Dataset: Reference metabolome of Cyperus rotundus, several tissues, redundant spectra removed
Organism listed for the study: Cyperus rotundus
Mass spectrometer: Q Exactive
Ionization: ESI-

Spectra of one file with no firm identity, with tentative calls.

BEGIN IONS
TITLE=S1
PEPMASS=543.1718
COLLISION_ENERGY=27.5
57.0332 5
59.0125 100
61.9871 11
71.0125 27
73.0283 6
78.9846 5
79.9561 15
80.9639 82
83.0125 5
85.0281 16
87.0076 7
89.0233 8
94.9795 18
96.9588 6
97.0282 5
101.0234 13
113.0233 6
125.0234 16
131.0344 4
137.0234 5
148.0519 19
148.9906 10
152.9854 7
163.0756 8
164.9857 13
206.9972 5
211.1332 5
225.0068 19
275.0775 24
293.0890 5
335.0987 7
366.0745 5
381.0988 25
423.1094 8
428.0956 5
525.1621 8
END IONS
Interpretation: Ion formula probably C26H28FN4O6S-.
Peak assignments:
- m/z 78.9846 CFO3-
- m/z 94.9795 CFO4-
- m/z 148.9906 C4H5O4S-
- m/z 164.9857 C4H5O5S-
- m/z 206.9972 C6H7O6S-
- m/z 211.1332 C12H19O3-
- m/z 275.0775 C13H12FN4S-
- m/z 293.0890 C12H13N4O5-
- m/z 366.0745 C18H12N3O6-
- m/z 381.0988 C25H16FNS-•
- m/z 423.1094 C25H16FN4S-
- m/z 428.0956 C25H18NO4S-
- m/z 525.1621 C26H26FN4O5S- loss of H2O

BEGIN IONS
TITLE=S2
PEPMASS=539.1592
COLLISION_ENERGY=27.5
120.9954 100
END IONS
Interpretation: Ranked ion formulas (unconfirmed): C24H26F3N4O5S-, score 0.20.

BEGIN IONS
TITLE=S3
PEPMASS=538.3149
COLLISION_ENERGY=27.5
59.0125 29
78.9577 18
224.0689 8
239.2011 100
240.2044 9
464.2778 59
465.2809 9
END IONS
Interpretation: Ion formula C25H49NO9P-; adduct and structure open. Class: Glycerophospholipids.
Peak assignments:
- m/z 224.0689 C7H15NO5P-
- m/z 239.2011 C15H27O2-
- m/z 464.2778 C22H43NO7P- loss of C3H6O2

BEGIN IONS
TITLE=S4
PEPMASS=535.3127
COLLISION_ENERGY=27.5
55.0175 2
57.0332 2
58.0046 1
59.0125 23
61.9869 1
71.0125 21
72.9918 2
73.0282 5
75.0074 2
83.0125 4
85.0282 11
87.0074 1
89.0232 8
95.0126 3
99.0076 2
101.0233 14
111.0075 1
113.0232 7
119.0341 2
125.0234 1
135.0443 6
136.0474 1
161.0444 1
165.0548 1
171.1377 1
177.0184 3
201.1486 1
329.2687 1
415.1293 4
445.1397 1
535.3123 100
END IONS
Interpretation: Ranked ion formulas (unconfirmed): C27H43N4O7-, score 0.09.

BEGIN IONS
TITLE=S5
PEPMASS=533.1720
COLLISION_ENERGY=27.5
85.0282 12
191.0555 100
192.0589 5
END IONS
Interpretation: Ion formula probably C19H33O17-.
Peak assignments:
- m/z 191.0555 C7H11O6-

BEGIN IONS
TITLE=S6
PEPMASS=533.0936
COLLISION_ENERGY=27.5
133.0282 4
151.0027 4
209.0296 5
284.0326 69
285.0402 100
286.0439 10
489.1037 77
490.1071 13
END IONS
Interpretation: Tentatively UNII-Y21Y84KXUM, O=C(O)CC(=O)OCC1OC(Oc2c(-c3ccc(O)cc3)oc3cc(O)cc(O)c3c2=O)C(O)C(O)C1O or a related isomer (C24H22O14, [M-H]-). Class: Flavonoids.
Peak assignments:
- m/z 209.0296 C6H9O8-
- m/z 284.0326 C15H8O6-•
- m/z 285.0402 C15H9O6-
- m/z 489.1037 C23H21O12- loss of CO2
Candidates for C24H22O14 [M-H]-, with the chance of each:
- UNII-Y21Y84KXUM, O=C(O)CC(=O)OCC1OC(Oc2c(-c3ccc(O)cc3)oc3cc(O)cc(O)c3c2=O)C(O)C(O)C1O: 35%
- O=C(O)CC(=O)OC1C(CO)OC(Oc2c(-c3ccc(O)cc3)oc3cc(O)cc(O)c3c2=O)C(O)C1O: 8%
- O=C(O)CC(=O)OC1C(O)C(CO)OC(Oc2c(-c3ccc(O)cc3)oc3cc(O)cc(O)c3c2=O)C1O: 7%
- not listed: 50%

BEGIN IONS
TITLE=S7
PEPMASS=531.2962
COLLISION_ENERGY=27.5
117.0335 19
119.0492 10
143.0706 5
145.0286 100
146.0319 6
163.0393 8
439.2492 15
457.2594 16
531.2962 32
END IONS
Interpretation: Ion formula probably C30H43O8-.

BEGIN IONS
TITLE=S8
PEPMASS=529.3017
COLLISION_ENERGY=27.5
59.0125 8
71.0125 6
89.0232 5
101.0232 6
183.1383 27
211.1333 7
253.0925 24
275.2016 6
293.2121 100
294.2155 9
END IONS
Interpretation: A weak lead: MGMG 18:3;O, C27H46O10, [M-H]-.
Peak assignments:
- m/z 183.1383 C11H19O2-
- m/z 211.1333 C12H19O3-
- m/z 253.0925 C9H17O8-
- m/z 275.2016 C18H27O2-
- m/z 293.2121 C18H29O3-

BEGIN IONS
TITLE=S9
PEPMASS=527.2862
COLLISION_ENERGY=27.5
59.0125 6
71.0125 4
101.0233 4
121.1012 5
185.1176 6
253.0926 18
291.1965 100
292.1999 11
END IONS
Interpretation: C27H43O10-; most likely C27H44O10 as [M-H]-. No structure assigned. Class: Fatty Acyls.
Peak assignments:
- m/z 185.1176 C10H17O3-
- m/z 253.0926 C9H17O8-
- m/z 291.1965 C18H27O3-

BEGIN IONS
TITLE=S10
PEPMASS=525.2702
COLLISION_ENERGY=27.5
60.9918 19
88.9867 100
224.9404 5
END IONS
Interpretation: Ion formula probably C27H41O10-.

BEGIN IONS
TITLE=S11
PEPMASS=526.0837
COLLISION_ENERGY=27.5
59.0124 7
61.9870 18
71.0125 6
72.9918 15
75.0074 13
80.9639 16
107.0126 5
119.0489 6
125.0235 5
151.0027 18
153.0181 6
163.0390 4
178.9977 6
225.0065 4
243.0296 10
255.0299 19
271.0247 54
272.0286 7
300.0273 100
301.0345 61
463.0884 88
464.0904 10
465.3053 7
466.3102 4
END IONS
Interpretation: Ranked ion formulas (unconfirmed): C25H21ClN3O6S-, score 0.12.

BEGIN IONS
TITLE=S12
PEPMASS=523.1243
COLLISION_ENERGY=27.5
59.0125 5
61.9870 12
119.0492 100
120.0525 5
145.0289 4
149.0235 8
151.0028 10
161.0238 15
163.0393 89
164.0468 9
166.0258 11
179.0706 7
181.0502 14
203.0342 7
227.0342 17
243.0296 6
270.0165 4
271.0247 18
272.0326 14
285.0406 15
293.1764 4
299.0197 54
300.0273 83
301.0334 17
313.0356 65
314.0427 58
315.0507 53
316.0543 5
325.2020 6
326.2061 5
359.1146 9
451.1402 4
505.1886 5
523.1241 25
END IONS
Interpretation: Ion formula probably C27H23O11-.
Peak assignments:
- m/z 145.0289 C9H5O2-
- m/z 161.0238 C9H5O3-
- m/z 163.0393 C9H7O3-
- m/z 179.0706 C10H11O3-
- m/z 181.0502 C9H9O4-
- m/z 203.0342 C11H7O4-
- m/z 227.0342 C13H7O4-
- m/z 243.0296 C13H7O5-
- m/z 272.0326 C14H8O6-•
- m/z 285.0406 C15H9O6-
- m/z 300.0273 C15H8O7-•
- m/z 313.0356 C16H9O7-
- m/z 314.0427 C16H10O7-•
- m/z 315.0507 C16H11O7-
- m/z 359.1146 C19H19O7-
- m/z 451.1402 C25H23O8- loss of C2O3
- m/z 523.1241 C27H23O11- precursor

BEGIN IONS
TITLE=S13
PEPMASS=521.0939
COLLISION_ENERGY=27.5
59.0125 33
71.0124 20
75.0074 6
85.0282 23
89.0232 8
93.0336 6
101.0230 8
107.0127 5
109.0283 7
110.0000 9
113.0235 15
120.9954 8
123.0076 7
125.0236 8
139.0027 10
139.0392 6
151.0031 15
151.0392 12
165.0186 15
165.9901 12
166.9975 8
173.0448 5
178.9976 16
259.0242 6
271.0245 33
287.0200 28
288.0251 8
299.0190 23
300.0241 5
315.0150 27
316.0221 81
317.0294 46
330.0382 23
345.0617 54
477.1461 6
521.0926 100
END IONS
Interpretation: C23H21O14-; most likely C23H22O14 as [M-H]-. No structure assigned. Class: Flavonoids.
Peak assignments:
- m/z 125.0236 C6H5O3-
- m/z 139.0392 C7H7O3-
- m/z 151.0392 C8H7O3-
- m/z 165.0186 C8H5O4-
- m/z 173.0448 C7H9O5-
- m/z 259.0242 C13H7O6-
- m/z 316.0221 C15H8O8-•
- m/z 317.0294 C15H9O8-
- m/z 330.0382 C16H10O8-•
- m/z 345.0617 C17H13O8-
- m/z 521.0926 C23H21O14- precursor

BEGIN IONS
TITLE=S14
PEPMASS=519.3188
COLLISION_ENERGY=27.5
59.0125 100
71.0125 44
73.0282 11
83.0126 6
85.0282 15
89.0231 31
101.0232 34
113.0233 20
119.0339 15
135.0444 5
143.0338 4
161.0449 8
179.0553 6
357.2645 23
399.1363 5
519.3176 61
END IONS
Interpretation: Ranked ion formulas (unconfirmed): C27H43N4O6-, score 0.10.

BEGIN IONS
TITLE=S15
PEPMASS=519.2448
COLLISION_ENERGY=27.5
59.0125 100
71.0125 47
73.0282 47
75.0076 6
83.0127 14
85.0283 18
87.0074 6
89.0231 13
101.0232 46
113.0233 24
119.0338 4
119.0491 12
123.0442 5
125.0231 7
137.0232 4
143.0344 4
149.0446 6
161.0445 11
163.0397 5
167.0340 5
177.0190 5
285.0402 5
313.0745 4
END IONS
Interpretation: Ion formula probably C24H39O12-. The call may need more than this one scan.
